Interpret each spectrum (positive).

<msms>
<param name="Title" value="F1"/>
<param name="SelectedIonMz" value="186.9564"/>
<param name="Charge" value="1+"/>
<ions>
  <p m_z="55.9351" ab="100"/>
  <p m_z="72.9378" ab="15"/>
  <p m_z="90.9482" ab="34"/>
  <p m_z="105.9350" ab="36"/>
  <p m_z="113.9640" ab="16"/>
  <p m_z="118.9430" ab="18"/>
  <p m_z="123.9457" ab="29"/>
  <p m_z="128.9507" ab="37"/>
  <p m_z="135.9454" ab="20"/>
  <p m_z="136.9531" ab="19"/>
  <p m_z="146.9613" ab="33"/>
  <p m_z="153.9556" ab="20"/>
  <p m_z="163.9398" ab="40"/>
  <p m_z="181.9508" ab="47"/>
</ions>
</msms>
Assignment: Likely inorganic or metal-containing ion. Eluted at 9.3 min.

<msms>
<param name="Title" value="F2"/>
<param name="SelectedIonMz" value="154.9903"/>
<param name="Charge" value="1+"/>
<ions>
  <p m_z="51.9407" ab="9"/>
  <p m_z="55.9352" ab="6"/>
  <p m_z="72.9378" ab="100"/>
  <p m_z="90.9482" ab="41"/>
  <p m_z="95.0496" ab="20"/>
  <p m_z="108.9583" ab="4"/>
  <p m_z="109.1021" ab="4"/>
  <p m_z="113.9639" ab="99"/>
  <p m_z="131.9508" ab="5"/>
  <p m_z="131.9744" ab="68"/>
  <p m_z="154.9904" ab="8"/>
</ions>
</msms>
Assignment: Likely inorganic or metal-containing ion. Eluted at 9.4 min.

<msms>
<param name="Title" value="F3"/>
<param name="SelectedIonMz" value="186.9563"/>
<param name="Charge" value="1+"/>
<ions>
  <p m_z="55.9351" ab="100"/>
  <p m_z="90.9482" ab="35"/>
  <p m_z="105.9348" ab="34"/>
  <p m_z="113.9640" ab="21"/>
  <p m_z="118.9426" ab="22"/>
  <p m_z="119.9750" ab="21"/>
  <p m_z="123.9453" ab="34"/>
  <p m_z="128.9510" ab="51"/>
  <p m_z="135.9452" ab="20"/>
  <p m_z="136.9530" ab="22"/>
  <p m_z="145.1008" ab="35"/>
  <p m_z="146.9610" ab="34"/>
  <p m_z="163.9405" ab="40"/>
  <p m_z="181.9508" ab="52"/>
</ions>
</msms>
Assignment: Likely inorganic or metal-containing ion. Eluted at 9.5 min.

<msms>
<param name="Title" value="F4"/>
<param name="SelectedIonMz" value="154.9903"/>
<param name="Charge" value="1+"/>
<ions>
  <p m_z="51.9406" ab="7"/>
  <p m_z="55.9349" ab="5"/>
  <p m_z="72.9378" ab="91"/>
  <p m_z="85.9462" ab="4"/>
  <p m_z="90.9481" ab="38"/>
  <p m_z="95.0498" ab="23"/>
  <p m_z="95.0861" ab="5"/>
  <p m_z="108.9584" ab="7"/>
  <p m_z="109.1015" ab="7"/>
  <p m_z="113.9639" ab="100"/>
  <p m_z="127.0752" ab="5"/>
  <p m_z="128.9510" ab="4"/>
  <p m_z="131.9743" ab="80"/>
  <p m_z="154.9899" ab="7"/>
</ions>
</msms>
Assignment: Likely inorganic or metal-containing ion. Eluted at 9.5 min.

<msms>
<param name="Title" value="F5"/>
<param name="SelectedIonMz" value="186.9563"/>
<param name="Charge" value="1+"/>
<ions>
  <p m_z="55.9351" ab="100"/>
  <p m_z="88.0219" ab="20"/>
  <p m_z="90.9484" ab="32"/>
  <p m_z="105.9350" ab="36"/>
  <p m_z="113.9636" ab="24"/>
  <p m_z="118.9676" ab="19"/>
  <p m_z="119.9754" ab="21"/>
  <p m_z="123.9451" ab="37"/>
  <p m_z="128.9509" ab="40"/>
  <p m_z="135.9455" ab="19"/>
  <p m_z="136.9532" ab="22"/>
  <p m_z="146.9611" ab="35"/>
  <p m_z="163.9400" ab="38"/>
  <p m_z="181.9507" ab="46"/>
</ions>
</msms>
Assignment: Likely inorganic or metal-containing ion. Eluted at 9.6 min.

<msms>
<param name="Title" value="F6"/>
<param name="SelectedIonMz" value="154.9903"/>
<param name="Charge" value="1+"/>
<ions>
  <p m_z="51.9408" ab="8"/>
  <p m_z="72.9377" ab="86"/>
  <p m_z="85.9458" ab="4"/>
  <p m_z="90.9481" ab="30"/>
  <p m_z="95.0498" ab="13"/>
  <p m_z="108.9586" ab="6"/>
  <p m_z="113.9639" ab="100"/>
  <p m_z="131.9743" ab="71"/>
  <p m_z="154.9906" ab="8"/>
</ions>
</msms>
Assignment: Likely inorganic or metal-containing ion. Eluted at 9.6 min.

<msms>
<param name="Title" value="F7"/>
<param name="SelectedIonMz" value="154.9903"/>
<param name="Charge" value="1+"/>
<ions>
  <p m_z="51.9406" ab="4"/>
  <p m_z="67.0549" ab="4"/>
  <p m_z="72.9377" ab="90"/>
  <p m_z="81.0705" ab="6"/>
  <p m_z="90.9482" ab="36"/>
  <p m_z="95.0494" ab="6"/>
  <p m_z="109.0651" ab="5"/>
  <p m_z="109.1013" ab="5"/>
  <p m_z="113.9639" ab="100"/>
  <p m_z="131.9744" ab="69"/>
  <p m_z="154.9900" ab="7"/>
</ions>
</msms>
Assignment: Likely inorganic or metal-containing ion. Eluted at 9.7 min.

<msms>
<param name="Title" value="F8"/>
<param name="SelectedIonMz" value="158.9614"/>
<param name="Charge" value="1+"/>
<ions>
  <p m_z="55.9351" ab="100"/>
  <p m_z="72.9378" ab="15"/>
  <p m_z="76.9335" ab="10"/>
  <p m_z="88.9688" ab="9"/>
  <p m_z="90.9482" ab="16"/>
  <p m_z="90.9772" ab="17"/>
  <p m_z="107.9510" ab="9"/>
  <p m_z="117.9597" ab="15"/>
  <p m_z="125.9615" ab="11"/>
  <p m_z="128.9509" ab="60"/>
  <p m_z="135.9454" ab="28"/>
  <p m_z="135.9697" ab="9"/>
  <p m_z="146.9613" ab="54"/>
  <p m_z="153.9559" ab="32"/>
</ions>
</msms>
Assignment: Likely inorganic or metal-containing ion. Eluted at 9.8 min.

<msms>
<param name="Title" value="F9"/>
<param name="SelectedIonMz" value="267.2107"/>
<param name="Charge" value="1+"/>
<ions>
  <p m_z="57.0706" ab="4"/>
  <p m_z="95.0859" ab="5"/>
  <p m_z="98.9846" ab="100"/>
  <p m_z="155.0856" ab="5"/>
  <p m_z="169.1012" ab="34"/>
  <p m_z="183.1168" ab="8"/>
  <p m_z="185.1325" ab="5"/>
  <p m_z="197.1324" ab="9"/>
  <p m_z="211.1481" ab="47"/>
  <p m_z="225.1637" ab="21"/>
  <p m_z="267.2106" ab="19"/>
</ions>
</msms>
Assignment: Ion formula C20H27+; adduct and structure open. Eluted at 9.8 min.
Annotated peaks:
  267.2106: C20H27+ precursor
  225.1637: C17H21+ (loss of C3H6)
  211.1481: C16H19+ (loss of C4H8)
  197.1324: C15H17+ (loss of C5H10)
  185.1325: C14H17+ (loss of C6H10)
  183.1168: C14H15+ (loss of C6H12)
  169.1012: C13H13+ (loss of C7H14)
  155.0856: C12H11+
  95.0859: C7H11+
  57.0706: C4H9+

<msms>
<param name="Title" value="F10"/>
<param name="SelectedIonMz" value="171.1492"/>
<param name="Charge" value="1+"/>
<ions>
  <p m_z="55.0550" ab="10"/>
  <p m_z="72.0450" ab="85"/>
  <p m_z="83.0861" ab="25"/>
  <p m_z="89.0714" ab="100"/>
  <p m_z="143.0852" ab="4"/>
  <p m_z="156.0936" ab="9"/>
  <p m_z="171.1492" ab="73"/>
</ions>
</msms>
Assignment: Likely formula C9H18N2O ([M+H]+, ion C9H19N2O+). Eluted at 9.8 min.
Candidates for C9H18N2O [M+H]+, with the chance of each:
  3-Cyclohexyl-1,1-dimethylurea, CN(C)C(=O)NC1CCCCC1 (0.24)
  something else (0.76)
Annotated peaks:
  171.1492: C9H19N2O+ precursor
  89.0714: C3H9N2O+ (loss of C6H10)
  83.0861: C6H11+ (loss of C3H8N2O)
  72.0450: C3H6NO+ (loss of C6H13N)
  55.0550: C4H7+

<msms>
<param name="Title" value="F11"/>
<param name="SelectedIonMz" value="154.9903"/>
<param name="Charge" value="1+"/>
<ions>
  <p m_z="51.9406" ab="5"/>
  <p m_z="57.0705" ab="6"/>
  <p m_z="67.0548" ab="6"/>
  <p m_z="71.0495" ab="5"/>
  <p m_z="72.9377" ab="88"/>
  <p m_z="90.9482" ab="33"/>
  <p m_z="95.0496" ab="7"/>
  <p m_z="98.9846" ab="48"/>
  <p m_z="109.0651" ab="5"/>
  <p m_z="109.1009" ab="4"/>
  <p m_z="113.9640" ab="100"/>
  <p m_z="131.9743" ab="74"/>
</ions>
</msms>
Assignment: Likely inorganic or metal-containing ion. Eluted at 9.9 min.

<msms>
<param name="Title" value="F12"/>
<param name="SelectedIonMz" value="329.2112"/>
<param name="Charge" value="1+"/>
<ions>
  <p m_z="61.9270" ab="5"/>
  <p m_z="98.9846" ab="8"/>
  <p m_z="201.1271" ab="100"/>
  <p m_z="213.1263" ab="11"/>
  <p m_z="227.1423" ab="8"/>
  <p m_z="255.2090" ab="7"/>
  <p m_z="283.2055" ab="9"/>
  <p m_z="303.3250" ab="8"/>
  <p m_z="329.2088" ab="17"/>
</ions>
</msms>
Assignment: Ion formula C21H29O3+; adduct and structure open. This scan alone may not settle the call. Eluted at 9.9 min.
Candidates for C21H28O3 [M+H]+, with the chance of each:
  Cc1c(C(C)C)ccc2c1C(=O)CC1C(C)(C(=O)O)CCCC21C (0.16)
  COC1=CC2=CCC3C(C(O)CC4(C)C(=O)C5CC5C34)C2(C)CC1 (0.05)
  something else (0.79)
Annotated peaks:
  329.2088: C21H29O3+ precursor
  283.2055: C20H27O+ (loss of CH2O2)
  201.1271: C14H17O+

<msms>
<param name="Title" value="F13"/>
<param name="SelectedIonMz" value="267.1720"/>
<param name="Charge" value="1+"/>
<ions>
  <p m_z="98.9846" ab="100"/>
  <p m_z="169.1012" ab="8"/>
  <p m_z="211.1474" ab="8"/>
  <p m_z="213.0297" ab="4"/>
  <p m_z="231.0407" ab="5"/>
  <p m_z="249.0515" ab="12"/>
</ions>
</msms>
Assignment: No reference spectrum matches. Formula candidates: C12H28O4P+, score 0.47. Eluted at 9.9 min.

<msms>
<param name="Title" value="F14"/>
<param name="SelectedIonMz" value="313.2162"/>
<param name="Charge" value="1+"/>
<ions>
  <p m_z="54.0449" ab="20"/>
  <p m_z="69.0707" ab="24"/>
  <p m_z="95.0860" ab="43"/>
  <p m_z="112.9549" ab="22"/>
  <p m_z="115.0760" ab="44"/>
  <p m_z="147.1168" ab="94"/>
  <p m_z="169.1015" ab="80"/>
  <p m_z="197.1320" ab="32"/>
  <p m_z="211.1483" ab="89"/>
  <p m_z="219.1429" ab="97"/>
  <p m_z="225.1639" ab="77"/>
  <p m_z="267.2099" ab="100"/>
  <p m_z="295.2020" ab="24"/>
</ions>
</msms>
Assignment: Ion formula C21H29O2+; adduct and structure open. Eluted at 9.9 min.
Annotated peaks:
  225.1639: C17H21+ (loss of C4H8O2)
  211.1483: C16H19+
  197.1320: C15H17+
  169.1015: C13H13+
  147.1168: C11H15+
  115.0760: C6H11O2+
  95.0860: C7H11+
  69.0707: C5H9+

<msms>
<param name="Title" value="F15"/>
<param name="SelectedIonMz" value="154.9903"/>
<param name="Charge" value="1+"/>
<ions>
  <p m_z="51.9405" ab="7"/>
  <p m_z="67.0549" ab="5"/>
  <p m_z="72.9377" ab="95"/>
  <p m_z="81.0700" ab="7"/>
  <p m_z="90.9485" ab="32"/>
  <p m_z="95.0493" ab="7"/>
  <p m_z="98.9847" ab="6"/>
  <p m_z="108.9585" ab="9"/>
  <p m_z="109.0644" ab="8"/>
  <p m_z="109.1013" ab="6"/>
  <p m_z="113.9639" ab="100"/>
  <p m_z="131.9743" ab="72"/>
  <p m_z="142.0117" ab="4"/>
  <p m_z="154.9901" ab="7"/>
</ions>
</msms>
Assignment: Likely inorganic or metal-containing ion. Eluted at 9.9 min.

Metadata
Instrument: Q Exactive HF
Sample: run type: blank
Dataset: Optimization of Solid Phase Extraction for non-targeted LC-MS/MS analysis of river dissolved organic matter
